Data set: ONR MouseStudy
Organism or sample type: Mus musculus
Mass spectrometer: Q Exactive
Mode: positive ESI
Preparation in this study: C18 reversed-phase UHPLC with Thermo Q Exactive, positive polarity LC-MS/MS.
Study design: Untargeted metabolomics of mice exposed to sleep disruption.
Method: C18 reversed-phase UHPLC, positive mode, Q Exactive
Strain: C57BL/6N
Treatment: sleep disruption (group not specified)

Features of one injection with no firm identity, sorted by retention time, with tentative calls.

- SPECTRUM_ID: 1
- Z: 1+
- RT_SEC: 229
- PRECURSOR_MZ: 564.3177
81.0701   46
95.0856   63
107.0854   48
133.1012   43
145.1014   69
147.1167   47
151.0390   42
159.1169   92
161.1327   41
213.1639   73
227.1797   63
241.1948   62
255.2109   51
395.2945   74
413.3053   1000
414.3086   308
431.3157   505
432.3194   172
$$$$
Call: Ion C27H50NO9S+, likely [M+NH4]+ of C27H46O9S; structure open.

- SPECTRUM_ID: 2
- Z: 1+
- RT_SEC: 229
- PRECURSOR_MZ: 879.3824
72.0811   92 (C4H10N+)
145.0285   223 (C9H5O2+)
177.0547   1000 (C10H9O3+)
178.0582   82
265.1549   85 (C14H21N2O3+)
291.1332   64 (C15H19N2O4+)
308.0675   88 (C16H10N3O4+)
325.1069   98
351.0862   167
352.0907   40
422.1586   68
439.1863   210 (C24H27N2O6+)
440.1873   61
703.3321   73
$$$$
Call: Ion C48H55N4O12+, likely [M+H]+ of C48H54N4O12; structure open. Estimated probability 0.88.

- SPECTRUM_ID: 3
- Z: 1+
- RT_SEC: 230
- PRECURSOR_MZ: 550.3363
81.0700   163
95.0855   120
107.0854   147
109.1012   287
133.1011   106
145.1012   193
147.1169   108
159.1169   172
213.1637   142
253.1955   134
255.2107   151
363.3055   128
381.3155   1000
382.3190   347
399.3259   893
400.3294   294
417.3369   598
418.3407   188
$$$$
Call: Ion C27H52NO8S+, likely [M+NH4]+ of C27H48O8S; structure open.

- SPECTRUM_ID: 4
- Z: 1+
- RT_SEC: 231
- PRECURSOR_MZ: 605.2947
95.0857   42 (C7H11+)
148.0757   224 (C9H10NO+)
166.0864   1000 (C9H12NO2+)
167.0899   109
180.1020   100 (C10H14NO2+)
273.1595   46 (C16H21N2O2+)
289.1540   139 (C16H21N2O3+)
291.1693   97 (C16H23N2O3+)
301.1535   50 (C17H21N2O3+)
$$$$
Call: Ion formula probably C33H41N4O7+. This scan alone may not settle the call. Estimated probability 0.74.

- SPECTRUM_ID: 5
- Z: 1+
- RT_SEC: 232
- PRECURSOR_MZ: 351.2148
69.0703   18 (C5H9+)
81.0699   21 (C6H9+)
85.0284   19 (C4H5O2+)
93.0699   23 (C7H9+)
95.0855   33 (C7H11+)
107.0854   18 (C8H11+)
109.1013   26 (C8H13+)
111.0418   54
121.1014   17
135.1168   16 (C10H15+)
145.1010   16 (C11H13+)
149.0960   18 (C10H13O+)
245.1514   68
247.1332   22 (C15H19O3+ loss of C5H12O2)
269.1900   21 (C19H25O+ loss of CH6O4)
333.2031   113
334.2065   23
351.2144   1000 (precursor)
$$$$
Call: Ion C20H31O5+, likely [M+H]+ of C20H30O5; structure open. This scan alone may not settle the call. Estimated probability 0.75.
Candidates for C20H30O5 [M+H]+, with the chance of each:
19% CC(C)C1(OO)C=C2C(=O)CC3C(C)(C(=O)O)CCCC3(C)C2CC1
5% CC(C)C12CCC3(OO1)C(=CCC1C(C)(C(=O)O)CCCC13C)C2O
3% CC1(C(=O)O)CCCC2(C)C1CCC1=CC3(C(C)(C)O)CCC12OO3
3% CC(C)C12C=C3C(O)CC4C(C)(C(=O)O)CCCC4(C)C3(CC1)OO2
70% other

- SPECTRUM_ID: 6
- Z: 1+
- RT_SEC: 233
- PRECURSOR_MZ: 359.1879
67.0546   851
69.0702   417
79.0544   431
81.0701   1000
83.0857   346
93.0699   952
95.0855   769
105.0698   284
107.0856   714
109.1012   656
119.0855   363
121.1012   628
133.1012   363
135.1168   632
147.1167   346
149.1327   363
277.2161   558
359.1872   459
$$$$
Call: Small ions: 149.1327 C11H17+, 147.1167 C11H15+, 135.1168 C10H15+, 133.1012 C10H13+, 119.0855 C9H11+, 109.1012 C8H13+, 107.0856 C8H11+, 105.0698 C8H9+, 95.0855 C7H11+, 93.0699 C7H9+, 83.0857 C6H11+, 81.0701 C6H9+, 79.0544 C6H7+, 69.0702 C5H9+, 67.0546 C5H7+. Tentative formulas, best first: C18H31O5S+ 0.22.

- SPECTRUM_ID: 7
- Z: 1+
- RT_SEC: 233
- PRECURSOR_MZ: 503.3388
81.0701   561 (C6H9+)
93.0699   533 (C7H9+)
95.0855   872 (C7H11+)
107.0856   754 (C8H11+)
109.1012   605 (C8H13+)
111.0805   494 (C7H11O+)
119.0857   695 (C9H11+)
121.1012   664
133.1009   533 (C10H13+)
135.1169   667 (C10H15+)
145.1011   628 (C11H13+)
147.1168   608 (C11H15+)
149.1325   562 (C11H17+)
159.1171   1000 (C12H15+)
173.1322   825 (C13H17+)
185.1322   594 (C14H17+)
187.1479   739 (C14H19+)
199.1478   549 (C15H19+)
$$$$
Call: Ion C30H47O6+, likely [M+H]+ of C30H46O6; structure open. Estimated probability 0.70.

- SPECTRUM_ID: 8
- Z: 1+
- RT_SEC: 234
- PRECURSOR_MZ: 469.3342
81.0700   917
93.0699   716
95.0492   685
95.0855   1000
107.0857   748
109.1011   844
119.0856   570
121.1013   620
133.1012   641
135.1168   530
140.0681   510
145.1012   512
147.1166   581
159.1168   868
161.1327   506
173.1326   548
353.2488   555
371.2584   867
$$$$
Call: Small ions: 173.1326 C13H17+, 161.1327 C12H17+, 159.1168 C12H15+, 147.1166 C11H15+, 145.1012 C11H13+, 135.1168 C10H15+, 133.1012 C10H13+, 119.0856 C9H11+, 109.1011 C8H13+, 107.0857 C8H11+, 95.0855 C7H11+, 93.0699 C7H9+, 81.0700 C6H9+.

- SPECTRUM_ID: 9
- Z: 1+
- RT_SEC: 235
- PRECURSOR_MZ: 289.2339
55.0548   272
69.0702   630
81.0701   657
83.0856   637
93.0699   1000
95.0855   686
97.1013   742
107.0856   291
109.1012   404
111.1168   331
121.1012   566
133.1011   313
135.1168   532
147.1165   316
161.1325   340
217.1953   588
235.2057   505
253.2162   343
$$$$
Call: Small ions: 83.0856 C6H11+, 81.0701 C6H9+, 69.0702 C5H9+, 55.0548 C4H7+.

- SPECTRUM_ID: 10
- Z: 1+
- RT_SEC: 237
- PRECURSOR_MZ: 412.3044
81.0700   65 (C6H9+)
85.0286   85 (C4H5O2+)
95.0857   59 (C7H11+)
107.0856   45 (C8H11+)
109.1013   44 (C8H13+)
118.0863   1000
159.1172   47 (C12H15+)
269.1902   57
341.2478   136 (C23H33O2+ loss of H9NO3)
359.2569   41 (C23H35O3+ loss of 2 H2O + NH3)
395.2952   41
412.3073   246 (precursor)
$$$$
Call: The ion is C23H42NO5+. Class: Steroids and steroid derivatives. This scan alone may not settle the call. Estimated probability 0.94.

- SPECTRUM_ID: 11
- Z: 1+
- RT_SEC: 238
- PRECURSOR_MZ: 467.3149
95.0855   367 (C7H11+)
107.0855   283 (C8H11+)
109.0648   434 (C7H9O+)
119.0855   362 (C9H11+)
121.1012   260
133.1012   255 (C10H13+)
145.1012   397 (C11H13+)
159.1170   317 (C12H15+)
173.1326   385 (C13H17+)
175.1482   274 (C13H19+)
187.1480   323 (C14H19+)
201.1637   310 (C15H21+)
229.1587   260 (C16H21O+)
271.1690   337 (C18H23O2+ loss of C12H20O2)
335.2366   496 (C24H31O+ loss of C6H12O3)
353.2476   1000 (C24H33O2+ loss of C6H10O2)
354.2510   381
371.2583   348 (C24H35O3+ loss of C6H8O)
$$$$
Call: The ion is C30H43O4+. This scan alone may not settle the call. Estimated probability 0.92.

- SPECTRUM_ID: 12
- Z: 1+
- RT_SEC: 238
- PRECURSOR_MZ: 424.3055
209.1327   77 (C16H17+)
225.1638   64 (C17H21+ loss of C7H21NO5)
227.1431   97 (C16H19O+ loss of C8H23NO4)
235.1483   149
245.1535   169
253.1585   185
271.1689   306
272.1723   59
297.1843   84
317.2261   202
335.2366   467 (C24H31O+ loss of H11NO4)
336.2400   140
353.2477   1000 (C24H33O2+ loss of H9NO3)
354.2511   311
371.2581   395 (C24H35O3+ loss of 2 H2O + NH3)
372.2619   120
389.2687   232 (C24H37O4+ loss of H2O + NH3)
390.2721   73
$$$$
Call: [M+NH4]+ of C24H38O5; best candidate, uncertain: 7-Ketodeoxycholic acid, CC(CCC(=O)O)C1CCC2C3C(=O)CC4CC(O)CCC4(C)C3CC(O)C12C. Class: Steroids and steroid derivatives. Estimated probability 0.67.
Candidates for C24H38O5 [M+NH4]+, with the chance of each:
67% 7-Ketodeoxycholic acid, CC(CCC(=O)O)C1CCC2C3C(=O)CC4CC(O)CCC4(C)C3CC(O)C12C
33% other

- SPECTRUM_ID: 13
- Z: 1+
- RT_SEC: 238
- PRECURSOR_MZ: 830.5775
227.1431   54 (C16H19O+)
235.1481   66 (C18H19+)
245.1534   118 (C16H21O2+)
253.1585   107 (C18H21O+)
271.1689   227 (C18H23O2+)
317.2261   121 (C24H29+)
335.2367   376 (C24H31O+)
336.2399   86
353.2477   1000 (C24H33O2+)
354.2509   210
371.2582   419 (C24H35O3+)
372.2618   92
389.2687   610 (C24H37O4+)
390.2721   126
407.2791   145 (C24H39O5+)
424.3057   153 (C24H42NO5+)
$$$$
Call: [2M+NH4]+ of C24H38O5; probably 3-Dehydrocholic acid, CC(CCC(=O)O)C1CCC2C3C(O)CC4CC(=O)CCC4(C)C3CC(O)C12C or a near isomer. Class: Steroids and steroid derivatives. This ion alone may not settle the call. Estimated probability 0.80.

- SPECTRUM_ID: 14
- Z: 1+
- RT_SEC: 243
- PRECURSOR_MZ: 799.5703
81.0701   82 (C6H9+)
95.0856   58 (C7H11+)
105.0699   61 (C8H9+)
133.1013   68 (C10H13+)
145.1012   64 (C11H13+)
147.1168   116 (C11H15+)
159.1169   248 (C12H15+)
161.1326   118 (C12H17+)
173.1324   80 (C13H17+)
199.1480   71 (C15H19+)
213.1637   63 (C16H21+)
319.2418   71 (C24H31+)
337.2520   199 (C24H33O+)
355.2633   1000 (C24H35O2+)
356.2669   234
373.2739   589 (C24H37O3+)
374.2772   124
391.2849   152 (C24H39O4+)
$$$$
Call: Ion formula probably C48H79O9+. This ion alone may not settle the call. Estimated probability 0.83.

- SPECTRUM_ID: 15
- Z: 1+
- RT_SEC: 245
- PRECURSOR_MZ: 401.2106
76.0219   94 (C2H6NS+)
81.0701   93 (C6H9+)
85.0286   145 (C4H5O2+)
95.0856   96 (C7H11+)
139.0212   103 (C7H7OS+)
145.0608   198 (C5H9N2O3+)
154.0322   97 (C7H8NOS+)
155.1431   163 (C10H19O+)
162.0220   165 (C5H8NO3S+)
179.0486   199
222.1854   967 (C14H24NO+ loss of C5H9NO4S)
223.1690   105 (C14H23O2+ loss of C5H10N2O3S)
223.1890   146
262.1801   139 (C16H24NO2+ loss of C3H9NO3S)
280.1726   545 (C16H26NOS+ loss of C3H7NO4)
281.1760   108
308.1672   1000 (C17H26NO2S+ loss of C2H7NO3)
309.1703   218
$$$$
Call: Ion C19H33N2O5S+, likely [M+H]+ of C19H32N2O5S; structure open. Estimated probability 0.80.
